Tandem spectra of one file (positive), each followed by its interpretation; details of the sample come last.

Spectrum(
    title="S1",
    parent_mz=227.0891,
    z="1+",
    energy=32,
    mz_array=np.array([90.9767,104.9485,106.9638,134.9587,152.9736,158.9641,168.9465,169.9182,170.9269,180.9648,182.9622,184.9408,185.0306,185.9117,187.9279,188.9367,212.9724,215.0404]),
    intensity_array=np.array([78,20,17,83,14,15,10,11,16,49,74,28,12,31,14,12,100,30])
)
Likely inorganic or metal-containing ion. Confidence 0.80. The spectrum may be mixed. RT = 18.8 min

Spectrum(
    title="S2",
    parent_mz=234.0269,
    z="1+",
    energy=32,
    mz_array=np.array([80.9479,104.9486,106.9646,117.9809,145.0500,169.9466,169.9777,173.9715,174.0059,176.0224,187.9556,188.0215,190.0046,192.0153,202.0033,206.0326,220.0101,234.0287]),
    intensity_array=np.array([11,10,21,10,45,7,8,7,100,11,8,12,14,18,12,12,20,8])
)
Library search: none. Formula candidates: C6H9N3O5P+ 0.08. Neutral losses: CO to 206.0326, CH2O2 to 188.0215, C2H4O2 to 174.0059. By mass alone: 145.0500 C6H9O4+. RT = 18.8 min

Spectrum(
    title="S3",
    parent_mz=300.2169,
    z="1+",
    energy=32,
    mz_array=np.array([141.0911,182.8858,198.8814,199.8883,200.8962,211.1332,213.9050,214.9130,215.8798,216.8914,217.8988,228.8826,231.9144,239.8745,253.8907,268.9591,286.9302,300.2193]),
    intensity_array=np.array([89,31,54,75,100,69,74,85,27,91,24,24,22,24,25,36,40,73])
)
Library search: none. Formula: undetermined. By mass alone: 141.0911 C8H13O2+. The spectrum may be mixed. RT = 18.8 min

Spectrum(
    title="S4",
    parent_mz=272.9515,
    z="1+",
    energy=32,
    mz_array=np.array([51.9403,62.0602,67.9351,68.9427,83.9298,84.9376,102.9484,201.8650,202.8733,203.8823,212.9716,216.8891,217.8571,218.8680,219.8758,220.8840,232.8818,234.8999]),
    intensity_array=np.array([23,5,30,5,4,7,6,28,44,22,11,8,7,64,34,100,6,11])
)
Likely inorganic or metal-containing ion. Confidence 0.80. The spectrum may be mixed. RT = 18.8 min

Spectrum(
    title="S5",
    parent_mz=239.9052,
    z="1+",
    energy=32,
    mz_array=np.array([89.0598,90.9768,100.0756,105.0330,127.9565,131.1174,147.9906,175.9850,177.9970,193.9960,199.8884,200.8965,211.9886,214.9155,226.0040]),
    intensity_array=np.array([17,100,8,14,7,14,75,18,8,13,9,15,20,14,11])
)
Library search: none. Formula: undetermined. The spectrum may be mixed. RT = 18.8 min

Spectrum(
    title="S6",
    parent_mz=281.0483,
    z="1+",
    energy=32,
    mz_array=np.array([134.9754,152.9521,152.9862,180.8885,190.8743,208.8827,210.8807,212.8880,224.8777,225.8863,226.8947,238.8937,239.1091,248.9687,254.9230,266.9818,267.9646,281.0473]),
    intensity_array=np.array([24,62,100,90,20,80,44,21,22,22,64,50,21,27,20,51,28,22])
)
Likely inorganic or metal-containing ion. Confidence 0.80. RT = 18.8 min

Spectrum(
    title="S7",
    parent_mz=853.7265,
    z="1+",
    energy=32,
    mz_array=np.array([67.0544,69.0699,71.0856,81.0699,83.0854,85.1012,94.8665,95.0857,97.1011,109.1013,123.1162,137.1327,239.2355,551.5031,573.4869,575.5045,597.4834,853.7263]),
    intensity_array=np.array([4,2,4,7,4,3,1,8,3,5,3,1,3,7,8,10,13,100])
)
Best ion formula, uncertain: C53H98NaO6+. Likely class: Glycerolipids. Confidence 0.89. RT = 18.8 min.
Fragment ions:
  67.0544 = C5H7+
  69.0699 = C5H9+
  71.0856 = C5H11+
  81.0699 = C6H9+
  83.0854 = C6H11+
  85.1012 = C6H13+
  95.0857 = C7H11+
  97.1011 = C7H13+
  109.1013 = C8H13+
  123.1162 = C9H15+
  137.1327 = C10H17+
  575.5045 = C37H67O4+
  853.7263 = C53H98NaO6+ (precursor)

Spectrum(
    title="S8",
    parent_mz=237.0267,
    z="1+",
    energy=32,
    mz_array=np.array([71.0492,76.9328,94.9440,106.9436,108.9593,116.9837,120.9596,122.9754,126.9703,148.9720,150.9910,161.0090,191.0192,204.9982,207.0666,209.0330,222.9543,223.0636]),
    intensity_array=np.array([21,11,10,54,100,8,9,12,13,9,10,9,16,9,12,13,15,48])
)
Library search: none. Formula: undetermined. By mass alone: 71.0492 C4H7O+. The spectrum may be mixed. RT = 18.8 min

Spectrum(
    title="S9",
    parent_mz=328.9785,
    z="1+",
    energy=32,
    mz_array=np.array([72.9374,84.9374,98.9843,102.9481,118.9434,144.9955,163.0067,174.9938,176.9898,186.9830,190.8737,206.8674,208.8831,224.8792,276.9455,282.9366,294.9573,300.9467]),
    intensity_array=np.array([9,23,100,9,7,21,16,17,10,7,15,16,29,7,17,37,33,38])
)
Likely inorganic or metal-containing ion. Confidence 0.80. RT = 18.8 min

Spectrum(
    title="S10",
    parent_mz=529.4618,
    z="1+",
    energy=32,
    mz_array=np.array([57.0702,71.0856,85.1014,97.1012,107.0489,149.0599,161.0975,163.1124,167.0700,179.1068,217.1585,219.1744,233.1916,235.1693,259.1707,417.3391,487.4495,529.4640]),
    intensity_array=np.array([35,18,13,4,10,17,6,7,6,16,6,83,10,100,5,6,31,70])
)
Best ion formula, uncertain: C35H61O3+. Confidence 0.69. RT = 18.8 min.
Fragment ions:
  57.0702 = C4H9+
  71.0856 = C5H11+
  85.1014 = C6H13+
  97.1012 = C7H13+
  107.0489 = C7H7O+
  149.0599 = C9H9O2+
  163.1124 = C11H15O+
  167.0700 = C9H11O3+
  179.1068 = C11H15O2+
  217.1585 = C15H21O+
  219.1744 = C15H23O+
  235.1693 = C15H23O2+
  529.4640 = C35H61O3+ (precursor)
Candidates, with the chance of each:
  0.30 CCCCCCCCCCCCCCCCCCOC(=O)CC(O)c1cc(C(C)(C)C)c(O)c(C(C)(C)C)c1 as [M+H-H2O]+
  0.12 CCCCCCCCCCCCCCCCCCOC(=O)C=Cc1cc(C(C)(C)C)c(O)c(C(C)(C)C)c1 as [M+H]+
  0.58 other

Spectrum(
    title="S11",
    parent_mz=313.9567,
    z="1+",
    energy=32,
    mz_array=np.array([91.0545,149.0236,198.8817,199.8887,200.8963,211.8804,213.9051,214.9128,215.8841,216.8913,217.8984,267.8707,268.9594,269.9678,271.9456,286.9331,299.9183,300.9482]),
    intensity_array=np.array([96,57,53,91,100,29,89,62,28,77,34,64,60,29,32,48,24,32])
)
Likely inorganic or metal-containing ion. Confidence 0.80. RT = 18.8 min

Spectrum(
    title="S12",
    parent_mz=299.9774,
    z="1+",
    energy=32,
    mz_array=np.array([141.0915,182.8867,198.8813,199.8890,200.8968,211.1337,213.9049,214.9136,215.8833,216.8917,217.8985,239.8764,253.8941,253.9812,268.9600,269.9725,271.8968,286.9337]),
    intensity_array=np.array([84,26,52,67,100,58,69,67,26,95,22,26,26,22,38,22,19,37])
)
Likely inorganic or metal-containing ion. Confidence 0.80. RT = 18.8 min

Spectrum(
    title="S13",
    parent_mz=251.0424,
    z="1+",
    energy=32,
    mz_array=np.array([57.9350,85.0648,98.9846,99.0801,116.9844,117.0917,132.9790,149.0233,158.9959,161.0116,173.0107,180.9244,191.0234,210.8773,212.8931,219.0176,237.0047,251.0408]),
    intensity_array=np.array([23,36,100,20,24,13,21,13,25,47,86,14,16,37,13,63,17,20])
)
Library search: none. Formula: undetermined. By mass alone: 85.0648 C5H9O+. The spectrum may be mixed. RT = 18.8 min

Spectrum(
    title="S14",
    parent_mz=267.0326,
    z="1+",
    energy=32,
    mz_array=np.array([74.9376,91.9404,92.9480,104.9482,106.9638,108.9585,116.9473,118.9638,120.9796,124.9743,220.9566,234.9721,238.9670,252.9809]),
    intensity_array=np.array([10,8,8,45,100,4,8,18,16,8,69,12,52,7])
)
Likely inorganic or metal-containing ion. Confidence 0.80. The spectrum may be mixed. RT = 18.8 min

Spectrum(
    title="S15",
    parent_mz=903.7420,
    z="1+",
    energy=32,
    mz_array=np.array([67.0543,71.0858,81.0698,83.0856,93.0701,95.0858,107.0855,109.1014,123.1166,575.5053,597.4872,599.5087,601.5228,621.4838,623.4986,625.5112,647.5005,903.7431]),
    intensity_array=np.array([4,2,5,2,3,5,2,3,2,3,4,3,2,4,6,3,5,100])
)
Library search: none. Formula: undetermined. By mass alone: 123.1166 C9H15+, 109.1014 C8H13+, 107.0855 C8H11+, 95.0858 C7H11+, 93.0701 C7H9+, 83.0856 C6H11+, 81.0698 C6H9+, 71.0858 C5H11+, 67.0543 C5H7+. RT = 18.8 min

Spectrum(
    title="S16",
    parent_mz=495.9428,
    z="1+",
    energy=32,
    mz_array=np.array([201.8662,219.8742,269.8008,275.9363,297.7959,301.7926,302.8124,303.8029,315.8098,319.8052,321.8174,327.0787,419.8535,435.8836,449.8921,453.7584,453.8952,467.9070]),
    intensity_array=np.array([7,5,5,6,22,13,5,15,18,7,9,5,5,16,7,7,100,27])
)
Likely inorganic or metal-containing ion. Confidence 0.80. RT = 18.8 min

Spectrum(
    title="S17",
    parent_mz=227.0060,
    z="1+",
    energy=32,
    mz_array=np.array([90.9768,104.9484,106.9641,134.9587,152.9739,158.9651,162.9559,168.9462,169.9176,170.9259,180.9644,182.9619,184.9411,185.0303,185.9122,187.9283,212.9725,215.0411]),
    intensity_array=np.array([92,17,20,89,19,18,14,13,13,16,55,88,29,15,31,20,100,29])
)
Likely inorganic or metal-containing ion. Confidence 0.80. The spectrum may be mixed. RT = 18.8 min

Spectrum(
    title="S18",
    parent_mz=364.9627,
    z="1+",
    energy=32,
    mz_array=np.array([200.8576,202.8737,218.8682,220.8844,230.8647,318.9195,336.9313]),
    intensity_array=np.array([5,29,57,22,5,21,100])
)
Likely inorganic or metal-containing ion. Confidence 0.80. RT = 18.8 min

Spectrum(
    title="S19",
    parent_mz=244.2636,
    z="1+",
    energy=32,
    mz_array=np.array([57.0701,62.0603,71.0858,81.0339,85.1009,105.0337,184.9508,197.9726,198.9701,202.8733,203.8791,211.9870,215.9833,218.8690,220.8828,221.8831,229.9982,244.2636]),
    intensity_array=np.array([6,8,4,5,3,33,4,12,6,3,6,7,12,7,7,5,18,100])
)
Ion C15H34NO+, likely [M+H]+ of C15H33NO; structure open. The spectrum may be mixed. RT = 18.8 min

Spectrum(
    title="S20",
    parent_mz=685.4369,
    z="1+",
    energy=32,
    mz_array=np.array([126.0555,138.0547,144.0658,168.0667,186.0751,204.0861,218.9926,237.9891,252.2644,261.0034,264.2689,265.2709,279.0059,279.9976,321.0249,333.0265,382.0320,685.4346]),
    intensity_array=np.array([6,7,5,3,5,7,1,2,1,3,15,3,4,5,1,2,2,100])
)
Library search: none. Formula: undetermined. By mass alone: 144.0658 C6H10NO3+, 138.0547 C7H8NO2+, 126.0555 C6H8NO2+. The spectrum may be mixed. RT = 18.8 min

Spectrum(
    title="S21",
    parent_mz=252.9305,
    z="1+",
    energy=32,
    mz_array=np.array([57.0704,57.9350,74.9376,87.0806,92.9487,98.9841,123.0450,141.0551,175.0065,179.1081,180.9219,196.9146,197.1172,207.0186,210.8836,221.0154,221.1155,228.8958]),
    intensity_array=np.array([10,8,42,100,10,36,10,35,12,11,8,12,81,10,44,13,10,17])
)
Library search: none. Formula: undetermined. Neutral losses: C3H6 to 210.8836. The spectrum may be mixed. RT = 18.8 min

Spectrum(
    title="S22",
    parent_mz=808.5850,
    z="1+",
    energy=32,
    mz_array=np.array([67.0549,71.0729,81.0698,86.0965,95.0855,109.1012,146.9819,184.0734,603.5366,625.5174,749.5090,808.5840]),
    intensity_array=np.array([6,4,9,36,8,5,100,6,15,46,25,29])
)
Ion C44H84NNaO8P+, likely [M+Na]+ of C44H84NO8P; structure open. Likely class: Glycerophospholipids. Confidence 0.72. RT = 18.8 min.
Fragment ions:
  67.0549 = C5H7+
  81.0698 = C6H9+
  86.0965 = C5H12N+
  95.0855 = C7H11+
  109.1012 = C8H13+
  146.9819 = C2H5NaO4P+
  603.5366 = C39H71O4+
  749.5090 = C41H75NaO8P+ (loss of C3H9N)
  808.5840 = C44H84NNaO8P+ (precursor)

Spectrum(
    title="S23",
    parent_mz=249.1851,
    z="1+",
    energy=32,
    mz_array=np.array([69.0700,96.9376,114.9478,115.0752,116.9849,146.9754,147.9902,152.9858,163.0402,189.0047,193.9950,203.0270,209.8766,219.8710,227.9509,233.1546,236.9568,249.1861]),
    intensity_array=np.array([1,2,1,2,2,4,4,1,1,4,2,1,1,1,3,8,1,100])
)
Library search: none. Formula: undetermined. By mass alone: 115.0752 C6H11O2+, 69.0700 C5H9+. The spectrum may be mixed. RT = 18.8 min

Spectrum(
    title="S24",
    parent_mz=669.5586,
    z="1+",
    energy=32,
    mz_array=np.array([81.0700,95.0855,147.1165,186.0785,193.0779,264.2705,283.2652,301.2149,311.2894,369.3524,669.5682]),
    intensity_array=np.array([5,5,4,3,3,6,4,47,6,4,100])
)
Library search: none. Formula: undetermined. By mass alone: 147.1165 C11H15+, 95.0855 C7H11+, 81.0700 C6H9+. RT = 18.8 min

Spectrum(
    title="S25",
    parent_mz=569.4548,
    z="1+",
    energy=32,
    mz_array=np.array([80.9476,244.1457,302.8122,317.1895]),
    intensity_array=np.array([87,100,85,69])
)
Best ion formula, uncertain: C35H62NaO4+. This ion alone may not settle the call. RT = 18.8 min

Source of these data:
Source: Homo sapiens
Mass spectrometer: Thermo Q Exactive HF-X Orbitrap
Study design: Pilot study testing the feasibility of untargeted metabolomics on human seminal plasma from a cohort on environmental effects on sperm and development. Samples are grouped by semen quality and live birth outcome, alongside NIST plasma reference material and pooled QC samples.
Clinical group: low semen quality
Birth outcome: Not-live birth
Material: seminal plasma
Sample metadata: seminal quality: LSQ
Data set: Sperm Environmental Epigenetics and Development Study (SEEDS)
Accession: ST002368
